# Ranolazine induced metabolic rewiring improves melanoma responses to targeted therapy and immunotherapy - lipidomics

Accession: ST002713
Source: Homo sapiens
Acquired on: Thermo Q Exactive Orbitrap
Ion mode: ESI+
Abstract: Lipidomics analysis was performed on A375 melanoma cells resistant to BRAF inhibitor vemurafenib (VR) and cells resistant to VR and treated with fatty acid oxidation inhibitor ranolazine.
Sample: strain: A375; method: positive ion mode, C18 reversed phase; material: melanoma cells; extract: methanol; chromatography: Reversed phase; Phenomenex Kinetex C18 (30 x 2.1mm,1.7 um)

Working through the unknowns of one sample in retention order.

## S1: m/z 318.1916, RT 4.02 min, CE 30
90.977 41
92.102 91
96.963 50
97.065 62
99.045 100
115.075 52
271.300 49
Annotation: Ion formula probably C15H28NO6+. A better scan would help confirm this. Some main peaks are unassigned, so the spectrum may be mixed.

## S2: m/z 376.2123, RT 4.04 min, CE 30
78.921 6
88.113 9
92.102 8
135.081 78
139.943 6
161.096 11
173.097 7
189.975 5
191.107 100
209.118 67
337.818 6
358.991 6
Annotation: Composition C21H30NO5+; not identified further. Another ion of the same compound would help confirm this.
Peaks: 88.113 C5H14N+ | 135.081 C9H11O+ | 173.097 C12H13O+ | 209.118 C12H17O3+

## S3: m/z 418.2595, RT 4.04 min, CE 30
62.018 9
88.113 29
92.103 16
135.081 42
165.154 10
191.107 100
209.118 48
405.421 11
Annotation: Ion formula probably C24H36NO5+. A better scan would help confirm this. The spectrum may be mixed.
Peaks: 135.081 C9H11O+ | 191.107 C12H15O2+ | 209.118 C12H17O3+

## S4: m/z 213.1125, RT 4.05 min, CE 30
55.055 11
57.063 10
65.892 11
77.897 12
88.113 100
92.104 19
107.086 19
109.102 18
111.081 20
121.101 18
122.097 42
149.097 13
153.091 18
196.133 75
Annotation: Ion formula probably C11H17O4+. This spectrum alone may not be enough to confirm it. Some main peaks are unassigned, so the spectrum may be mixed. The spectrum may be mixed.

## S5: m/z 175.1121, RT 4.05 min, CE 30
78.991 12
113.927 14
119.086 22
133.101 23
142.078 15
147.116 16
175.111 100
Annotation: Ion formula probably C12H15O+.
Structure candidates for C12H14O [M+H]+, most likely first: 19% 3,3-dimethyl-2,8a-dihydroazulen-1-one, CC1(C)CC(=O)C2C=CC=CC=C21 | 7% 6,7-dimethyl-3,4-dihydro-1H-naphthalen-2-one, Cc1cc2c(cc1C)CC(=O)CC2 | 7% 1,2-dimethylspiro[3.6]deca-5,7,9-trien-3-one, CC1C(=O)C2(C=CC=CC=C2)C1C | 4% 5,6-dimethyl-3,4-dihydro-1H-naphthalen-2-one, Cc1ccc2c(c1C)CCC(=O)C2 | 63% none of these
Peaks: 119.086 C9H11+ loss of C3H4O | 133.101 C10H13+ loss of C2H2O | 142.078 C11H10+• | 175.111 precursor

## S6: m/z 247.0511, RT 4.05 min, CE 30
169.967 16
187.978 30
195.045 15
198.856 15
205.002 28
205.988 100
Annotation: Reads as inorganic or metal-containing ion. The spectrum may be mixed.

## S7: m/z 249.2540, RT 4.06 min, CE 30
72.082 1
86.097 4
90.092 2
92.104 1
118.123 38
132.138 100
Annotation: By mass alone: 132.138 C7H18NO+, 118.123 C6H16NO+.

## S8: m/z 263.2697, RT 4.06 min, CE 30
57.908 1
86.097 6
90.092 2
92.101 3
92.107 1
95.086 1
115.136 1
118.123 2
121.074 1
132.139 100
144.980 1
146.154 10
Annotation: Possibly a dimer of the ion at 132.139. By mass alone: 132.139 C7H18NO+.

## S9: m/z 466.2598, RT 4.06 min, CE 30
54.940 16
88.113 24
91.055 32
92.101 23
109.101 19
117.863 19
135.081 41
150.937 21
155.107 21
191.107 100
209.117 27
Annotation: Ion formula probably C28H36NO5+. A better scan would help confirm this.

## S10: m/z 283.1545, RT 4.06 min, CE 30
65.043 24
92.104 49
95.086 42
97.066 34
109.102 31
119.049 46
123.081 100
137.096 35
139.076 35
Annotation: Ion formula probably C15H23O5+. The spectrum may be mixed.
Peaks: 95.086 C7H11+ | 97.066 C6H9O+ | 109.102 C8H13+ | 119.049 C8H7O+ | 123.081 C8H11O+ | 137.096 C9H13O+ | 139.076 C8H11O2+

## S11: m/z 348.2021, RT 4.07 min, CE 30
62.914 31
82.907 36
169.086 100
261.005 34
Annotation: Ion formula probably C16H30NO7+. Some main peaks are unassigned, so the spectrum may be mixed.

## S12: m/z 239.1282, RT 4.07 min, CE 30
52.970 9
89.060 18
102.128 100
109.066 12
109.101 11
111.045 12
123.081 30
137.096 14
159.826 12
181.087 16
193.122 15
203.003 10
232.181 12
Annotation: Composition C13H19O4+; not identified further. May be an in-source fragment. Some main peaks are unassigned, so the spectrum may be mixed. The spectrum may be mixed.

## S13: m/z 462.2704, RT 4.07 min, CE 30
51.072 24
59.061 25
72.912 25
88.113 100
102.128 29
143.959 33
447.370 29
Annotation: By mass alone: 102.128 C6H16N+, 88.113 C5H14N+, 59.061 C2H7N2+. The spectrum may be mixed.

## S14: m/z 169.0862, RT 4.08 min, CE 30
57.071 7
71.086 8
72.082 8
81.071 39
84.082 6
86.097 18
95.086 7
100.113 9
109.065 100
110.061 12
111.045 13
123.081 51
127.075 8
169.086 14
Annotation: Precursor loses CH2O2 to 123.081, C2H4O2 to 109.065. By mass alone: 111.045 C6H7O2+, 110.061 C6H8NO+, 109.065 C7H9O+, 95.086 C7H11+, 81.071 C6H9+, 71.086 C5H11+, 57.071 C4H9+. The spectrum may be mixed.

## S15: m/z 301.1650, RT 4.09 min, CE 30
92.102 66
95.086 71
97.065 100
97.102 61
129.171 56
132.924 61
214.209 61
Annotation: Ion formula probably C15H25O6+. Another ion of the same compound would help confirm this. Some main peaks are unassigned, so the spectrum may be mixed.

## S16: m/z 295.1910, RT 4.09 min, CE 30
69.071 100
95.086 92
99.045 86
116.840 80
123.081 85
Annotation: Ion formula probably C17H27O4+. The spectrum may be mixed.
Structure candidates for C17H26O4 [M+H]+, most likely first: 14% CCC1OC(=O)C(C)C(=O)C(C)CC(C)C(=O)C=CC1C | 4% C=CCC1CC1(C)OC(=O)CC(C(=O)OC)C1CCCC1 | 3% CCOC(OCC)C1C=C(COC2=CC(=O)CC2)CCC1 | 79% none of these
Peaks: 69.071 C5H9+ | 95.086 C7H11+ | 99.045 C5H7O2+ | 123.081 C8H11O+

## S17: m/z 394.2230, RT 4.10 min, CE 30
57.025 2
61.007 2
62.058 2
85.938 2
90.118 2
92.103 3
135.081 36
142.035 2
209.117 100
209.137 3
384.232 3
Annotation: [M+NH4]+ of C21H28O6; best candidate, uncertain: Bisphenol A bis(2,3-dihydroxypropyl) ether, CC(C)(c1ccc(OCC(O)CO)cc1)c1ccc(OCC(O)CO)cc1.

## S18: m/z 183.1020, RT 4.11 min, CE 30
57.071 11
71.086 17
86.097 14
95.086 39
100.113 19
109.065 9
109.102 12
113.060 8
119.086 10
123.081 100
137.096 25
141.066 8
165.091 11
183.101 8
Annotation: Precursor loses C2H4O2 to 123.081. By mass alone: 141.066 C6H9N2O2+, 123.081 C8H11O+, 119.086 C9H11+, 113.060 C6H9O2+, 109.102 C8H13+, 109.065 C7H9O+, 95.086 C7H11+, 71.086 C5H11+. The spectrum may be mixed.

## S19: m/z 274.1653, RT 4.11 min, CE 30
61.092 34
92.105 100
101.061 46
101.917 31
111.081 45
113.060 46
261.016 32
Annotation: Ion formula probably C13H24NO5+. A better scan would help confirm this. The spectrum may be mixed.

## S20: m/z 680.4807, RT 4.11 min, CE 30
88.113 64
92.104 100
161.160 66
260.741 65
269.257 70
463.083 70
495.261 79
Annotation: Composition C42H67NO4P+; not identified further. Another ion of the same compound would help confirm this. Some main peaks are unassigned, so the spectrum may be mixed.

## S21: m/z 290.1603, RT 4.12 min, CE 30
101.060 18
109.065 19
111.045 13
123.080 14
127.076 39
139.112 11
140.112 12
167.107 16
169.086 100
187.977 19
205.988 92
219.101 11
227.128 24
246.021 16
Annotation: Ion formula probably C13H24NO6+. This spectrum alone may not be enough to confirm it.
Peaks: 101.060 C5H9O2+ | 109.065 C7H9O+ | 111.045 C6H7O2+ | 127.076 C7H11O2+ | 139.112 C9H15O+ | 167.107 C10H15O2+ | 169.086 C9H13O3+

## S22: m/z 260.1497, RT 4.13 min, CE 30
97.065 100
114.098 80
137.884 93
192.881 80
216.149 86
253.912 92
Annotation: Ion formula probably C12H22NO5+. Some main peaks are unassigned, so the spectrum may be mixed.

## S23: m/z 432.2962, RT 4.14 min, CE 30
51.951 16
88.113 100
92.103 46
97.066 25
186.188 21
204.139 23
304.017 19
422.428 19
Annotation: By mass alone: 97.066 C6H9O+, 88.113 C5H14N+. The spectrum may be mixed.

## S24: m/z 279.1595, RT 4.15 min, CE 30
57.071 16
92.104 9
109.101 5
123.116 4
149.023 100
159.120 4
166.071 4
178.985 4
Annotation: C16H23O4+; most likely C16H22O4 as [M+H]+. No structure assigned. Class: Benzene and substituted derivatives.
Structure candidates for C16H22O4 [M+H]+, most likely first: 30% Dibutyl phthalate, CCCCOC(=O)c1ccccc1C(=O)OCCCC | 8% Diisobutyl phthalate, CC(C)COC(=O)c1ccccc1C(=O)OCC(C)C | 62% none of these
Peaks: 57.071 C4H9+ | 109.101 C8H13+ | 149.023 C8H5O3+

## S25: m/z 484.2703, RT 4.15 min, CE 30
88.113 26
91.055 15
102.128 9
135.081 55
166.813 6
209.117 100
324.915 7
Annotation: Ion formula probably C28H38NO6+. Another ion of the same compound would help confirm this.
Peaks: 88.113 C5H14N+ | 91.055 C7H7+ | 102.128 C6H16N+ | 135.081 C9H11O+ | 209.117 C12H17O3+

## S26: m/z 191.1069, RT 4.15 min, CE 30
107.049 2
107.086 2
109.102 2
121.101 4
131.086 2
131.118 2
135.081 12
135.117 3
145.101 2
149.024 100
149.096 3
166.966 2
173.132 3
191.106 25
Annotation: Composition C12H15O2+; not identified further. Another ion of the same compound would help confirm this. Some main peaks are unassigned, so the spectrum may be mixed. The spectrum may be mixed.

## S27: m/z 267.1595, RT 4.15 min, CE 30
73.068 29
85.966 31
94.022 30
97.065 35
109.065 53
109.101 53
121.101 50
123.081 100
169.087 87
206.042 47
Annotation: Ion formula probably C15H23O4+.
Peaks: 97.065 C6H9O+ | 109.065 C7H9O+ | 109.101 C8H13+ | 121.101 C9H13+ | 123.081 C8H11O+ | 169.087 C9H13O3+ loss of C6H10O

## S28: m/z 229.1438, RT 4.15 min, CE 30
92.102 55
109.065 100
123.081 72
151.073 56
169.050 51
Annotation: C12H21O4+; most likely C12H20O4 as [M+H]+. No structure assigned. The spectrum may be mixed.
Peaks: 109.065 C7H9O+ | 123.081 C8H11O+

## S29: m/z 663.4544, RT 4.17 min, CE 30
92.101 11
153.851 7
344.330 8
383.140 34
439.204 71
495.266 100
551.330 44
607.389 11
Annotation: Composition C42H64O4P+; not identified further. A better scan would help confirm this.
